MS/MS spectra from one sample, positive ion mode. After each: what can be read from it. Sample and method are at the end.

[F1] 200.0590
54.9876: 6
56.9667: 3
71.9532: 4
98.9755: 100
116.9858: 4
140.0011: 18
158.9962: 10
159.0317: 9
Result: Reads as calcium adduct ion (CaC7H14NO3+). Estimated probability 0.58. Retention 2.8 min.

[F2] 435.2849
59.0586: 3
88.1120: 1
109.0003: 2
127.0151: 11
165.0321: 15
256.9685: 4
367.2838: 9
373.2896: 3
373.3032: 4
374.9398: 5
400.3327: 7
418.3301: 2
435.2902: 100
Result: Fragments with one fitting formula: 88.1120 C5H14N+. Ranked ion formulas (unconfirmed): C24H39N2O5+, score 0.09. Retention 3.2 min.

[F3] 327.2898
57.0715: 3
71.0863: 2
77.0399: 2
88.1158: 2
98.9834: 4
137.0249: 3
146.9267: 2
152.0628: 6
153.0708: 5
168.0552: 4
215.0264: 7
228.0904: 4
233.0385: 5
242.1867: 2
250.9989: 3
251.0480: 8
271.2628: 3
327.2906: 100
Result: Fragments with one fitting formula: 71.0863 C5H11+. Retention 3.4 min.

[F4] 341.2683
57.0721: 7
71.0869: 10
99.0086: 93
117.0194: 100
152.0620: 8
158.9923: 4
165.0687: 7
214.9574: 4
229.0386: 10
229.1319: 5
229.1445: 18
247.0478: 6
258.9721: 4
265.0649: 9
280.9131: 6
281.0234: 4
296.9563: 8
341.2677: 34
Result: Likely Bis(2-ethylhexyl), CCCCC(CC)COC(=O)C=CC(=O)OCC(CC)CCCC (C20H36O4, [M+H]+). Class: Fatty Acyls. Estimated probability 0.77. Retention 3.5 min.
Peak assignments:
- m/z 341.2677 precursor
- m/z 229.1445 C12H21O4+ (piece *OC(=O)C=CC(=O)OCC(CC)CCCC)
- m/z 117.0194 C4H5O4+
- m/z 99.0086 C4H3O3+
- m/z 71.0869 C5H11+
Chance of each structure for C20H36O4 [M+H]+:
- Bis(2-ethylhexyl), CCCCC(CC)COC(=O)C=CC(=O)OCC(CC)CCCC (0.77)
- not listed (0.23)

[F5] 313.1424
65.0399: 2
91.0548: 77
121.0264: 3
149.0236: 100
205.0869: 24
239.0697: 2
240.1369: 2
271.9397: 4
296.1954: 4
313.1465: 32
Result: Likely Benzyl butyl phthalate, CCCCOC(=O)c1ccccc1C(=O)OCc1ccccc1 or a close isomer (C19H20O4, [M+H]+). Class: Benzene and substituted derivatives. Estimated probability 0.81. Retention 4.0 min.
Peak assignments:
- m/z 313.1465 precursor
- m/z 205.0869 C12H13O3+
- m/z 149.0236 C8H5O3+
- m/z 91.0548 C7H7+
Chance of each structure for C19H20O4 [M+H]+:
- Benzyl butyl phthalate, CCCCOC(=O)c1ccccc1C(=O)OCc1ccccc1 (0.45)
- not listed (0.55)

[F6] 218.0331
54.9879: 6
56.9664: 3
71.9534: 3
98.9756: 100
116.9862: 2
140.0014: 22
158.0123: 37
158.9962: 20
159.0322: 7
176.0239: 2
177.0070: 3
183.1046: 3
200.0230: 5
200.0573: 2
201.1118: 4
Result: Reads as calcium adduct ion (CaC6H12NO5+). Estimated probability 0.62. Retention 4.1 min.

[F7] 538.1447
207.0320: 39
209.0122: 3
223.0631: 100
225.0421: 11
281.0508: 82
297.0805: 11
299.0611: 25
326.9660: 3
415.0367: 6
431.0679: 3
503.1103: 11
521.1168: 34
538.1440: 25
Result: Neutral losses: NH3 to 521.1168, H2O + NH3 to 503.1103. Retention 4.4 min.

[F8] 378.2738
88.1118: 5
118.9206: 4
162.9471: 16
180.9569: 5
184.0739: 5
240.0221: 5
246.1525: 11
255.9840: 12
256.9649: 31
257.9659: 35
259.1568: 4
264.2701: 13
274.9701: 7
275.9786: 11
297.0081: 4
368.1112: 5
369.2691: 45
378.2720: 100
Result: Fragments with one fitting formula: 88.1118 C5H14N+. Retention 6.5 min.

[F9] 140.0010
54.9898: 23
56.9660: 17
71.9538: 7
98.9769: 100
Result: Likely inorganic or metal-containing ion. Estimated probability 0.80. Retention 6.7 min.

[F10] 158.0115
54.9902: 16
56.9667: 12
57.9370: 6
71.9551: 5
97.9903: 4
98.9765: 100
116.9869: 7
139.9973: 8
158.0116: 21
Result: Likely inorganic or metal-containing ion. Estimated probability 0.80. Retention 6.7 min.

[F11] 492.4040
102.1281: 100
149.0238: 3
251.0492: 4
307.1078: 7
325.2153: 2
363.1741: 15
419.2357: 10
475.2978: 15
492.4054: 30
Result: Fragments with one fitting formula: 102.1281 C6H16N+. Ranked ion formulas (unconfirmed): C30H54NO4+, score 0.26. Retention 6.7 min.

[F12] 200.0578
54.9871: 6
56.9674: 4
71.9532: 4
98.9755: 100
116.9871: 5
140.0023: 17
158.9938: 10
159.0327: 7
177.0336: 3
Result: Reads as calcium adduct ion (CaC7H14NO3+). Estimated probability 0.58. Retention 6.8 min.

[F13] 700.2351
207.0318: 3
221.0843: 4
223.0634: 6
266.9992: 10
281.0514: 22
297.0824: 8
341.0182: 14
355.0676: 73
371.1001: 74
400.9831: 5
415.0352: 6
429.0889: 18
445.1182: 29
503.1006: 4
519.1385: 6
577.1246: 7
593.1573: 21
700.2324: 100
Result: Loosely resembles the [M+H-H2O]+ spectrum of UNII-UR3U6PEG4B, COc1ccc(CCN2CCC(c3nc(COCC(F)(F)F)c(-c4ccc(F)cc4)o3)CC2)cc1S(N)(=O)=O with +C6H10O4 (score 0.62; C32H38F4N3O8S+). Retention 6.8 min.

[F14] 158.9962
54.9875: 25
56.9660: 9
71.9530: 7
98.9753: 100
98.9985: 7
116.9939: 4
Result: Likely inorganic or metal-containing ion. Estimated probability 0.80. Retention 6.9 min.

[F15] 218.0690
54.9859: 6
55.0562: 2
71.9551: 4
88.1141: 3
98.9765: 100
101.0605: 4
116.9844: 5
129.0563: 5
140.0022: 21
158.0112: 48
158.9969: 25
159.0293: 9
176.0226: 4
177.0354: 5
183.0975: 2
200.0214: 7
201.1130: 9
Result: Reads as calcium adduct ion (CaC7H16NO4+). Estimated probability 0.62. Retention 7.0 min.

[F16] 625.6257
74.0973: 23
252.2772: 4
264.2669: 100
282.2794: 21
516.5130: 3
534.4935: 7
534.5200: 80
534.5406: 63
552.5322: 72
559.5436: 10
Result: Ranked ion formulas (unconfirmed): C39H81N2O3+, score 0.58. Top candidate: [M+H]+ of C39H80N2O3. Under C39H81N2O3+: main product ions: 552.5322 C35H70NO3+, 282.2794 C18H36NO+, 264.2669 C18H34N+, 74.0973 C4H12N+. Retention 7.1 min.

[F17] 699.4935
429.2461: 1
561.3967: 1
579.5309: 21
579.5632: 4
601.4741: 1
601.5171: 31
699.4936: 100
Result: Likely formula C37H73O8P ([M+Na]+, ion C37H73NaO8P+). Class: Glycerophospholipids. Estimated probability 0.80. Retention 7.5 min.
Peak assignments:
- m/z 699.4936 precursor
- m/z 601.5171 C37H70NaO4+
- m/z 579.5309 C35H72NaO4+

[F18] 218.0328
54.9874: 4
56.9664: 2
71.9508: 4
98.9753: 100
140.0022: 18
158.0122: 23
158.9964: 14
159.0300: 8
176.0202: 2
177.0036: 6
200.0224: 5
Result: Reads as calcium adduct ion (CaC6H12NO5+). Estimated probability 0.62. Retention 8.0 min.

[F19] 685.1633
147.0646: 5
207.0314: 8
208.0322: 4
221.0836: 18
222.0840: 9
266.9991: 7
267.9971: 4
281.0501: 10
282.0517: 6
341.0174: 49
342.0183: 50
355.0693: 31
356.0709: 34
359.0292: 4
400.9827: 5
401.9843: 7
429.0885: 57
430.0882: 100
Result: Likely siloxane background ion. Estimated probability 0.95. Retention 8.1 min.

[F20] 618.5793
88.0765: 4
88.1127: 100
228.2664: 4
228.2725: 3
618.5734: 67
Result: Ranked ion formulas (unconfirmed): C40H76NO3+, score 0.63. Under C40H76NO3+: fragments: 228.2664 C15H34N+, 88.1127 C5H14N+, 88.0765 C4H10NO+. Retention 8.2 min.

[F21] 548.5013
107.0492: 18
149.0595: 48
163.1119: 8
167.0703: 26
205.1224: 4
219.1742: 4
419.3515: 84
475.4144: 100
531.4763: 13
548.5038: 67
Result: Tentatively Irganox 1076, CCCCCCCCCCCCCCCCCCOC(=O)CCc1cc(C(C)(C)C)c(O)c(C(C)(C)C)c1 or a related isomer (C35H62O3, [M+NH4]+). Class: Fatty Acyls. Estimated probability 0.53. Retention 8.4 min.
Peak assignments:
- m/z 548.5038 precursor
- m/z 531.4763 C35H63O3+
- m/z 475.4144 C31H55O3+
- m/z 419.3515 C27H47O3+
- m/z 219.1742 C15H23O+
- m/z 167.0703 C9H11O3+
- m/z 163.1119 C11H15O+
- m/z 149.0595 C9H9O2+
- m/z 107.0492 C7H7O+
Chance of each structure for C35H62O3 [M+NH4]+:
- Irganox 1076, CCCCCCCCCCCCCCCCCCOC(=O)CCc1cc(C(C)(C)C)c(O)c(C(C)(C)C)c1 (0.53)
- octadecyl 3-(2,3-ditert-butyl-4-hydroxyphenyl)propanoate, CCCCCCCCCCCCCCCCCCOC(=O)CCc1ccc(O)c(C(C)(C)C)c1C(C)(C)C (0.03)
- not listed (0.44)

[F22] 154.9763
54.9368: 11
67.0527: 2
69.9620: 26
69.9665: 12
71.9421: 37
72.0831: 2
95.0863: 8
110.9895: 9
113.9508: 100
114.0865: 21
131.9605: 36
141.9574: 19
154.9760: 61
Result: Likely inorganic or metal-containing ion. Estimated probability 0.80. Retention 8.4 min.

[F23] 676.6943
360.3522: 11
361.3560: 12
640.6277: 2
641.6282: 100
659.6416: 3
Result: Likely inorganic or metal-containing ion. Estimated probability 0.80. Retention 9.3 min.

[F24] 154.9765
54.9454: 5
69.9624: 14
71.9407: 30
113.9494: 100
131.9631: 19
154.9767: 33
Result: Likely inorganic or metal-containing ion. Estimated probability 0.80. Retention 9.6 min.

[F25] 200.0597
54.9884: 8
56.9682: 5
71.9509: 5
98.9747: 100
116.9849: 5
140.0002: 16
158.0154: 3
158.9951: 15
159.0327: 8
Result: Reads as calcium adduct ion (CaC7H14NO3+). Estimated probability 0.58. Retention 9.8 min.

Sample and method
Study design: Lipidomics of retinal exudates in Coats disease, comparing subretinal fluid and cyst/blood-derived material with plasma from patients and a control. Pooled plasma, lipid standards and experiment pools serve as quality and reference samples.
This injection: method: positive mode; material: lipid standards; run type: standard
Data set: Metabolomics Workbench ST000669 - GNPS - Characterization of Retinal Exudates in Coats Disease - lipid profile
Keywords: Metabolomics Workbench, ST000669, MS analysis
Accession: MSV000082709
